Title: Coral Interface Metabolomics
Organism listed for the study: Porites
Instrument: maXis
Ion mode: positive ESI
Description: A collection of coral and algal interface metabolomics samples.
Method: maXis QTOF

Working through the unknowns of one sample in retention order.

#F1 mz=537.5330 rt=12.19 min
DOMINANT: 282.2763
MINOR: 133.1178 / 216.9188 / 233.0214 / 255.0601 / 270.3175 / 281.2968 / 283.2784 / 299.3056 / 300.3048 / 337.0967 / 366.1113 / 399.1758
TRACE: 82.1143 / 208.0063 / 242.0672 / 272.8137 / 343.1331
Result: Best ion formula, uncertain: C34H69N2O2+. A better scan would help confirm this.

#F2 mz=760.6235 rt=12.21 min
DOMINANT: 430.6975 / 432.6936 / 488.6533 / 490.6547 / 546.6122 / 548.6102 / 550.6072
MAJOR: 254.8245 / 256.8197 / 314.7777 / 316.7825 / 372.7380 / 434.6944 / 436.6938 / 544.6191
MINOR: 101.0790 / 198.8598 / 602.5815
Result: Best ion formula, uncertain: C43H87NO7P+. A better scan would help confirm this. Some main peaks are unassigned, so the spectrum may be mixed.

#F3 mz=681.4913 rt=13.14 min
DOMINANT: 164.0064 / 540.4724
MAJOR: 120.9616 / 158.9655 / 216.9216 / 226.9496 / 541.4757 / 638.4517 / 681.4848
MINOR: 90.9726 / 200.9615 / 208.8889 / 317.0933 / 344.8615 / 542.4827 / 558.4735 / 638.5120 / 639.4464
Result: Mass differences fit C3H6 to 639.4464, C2H8NO4P to 540.4724.
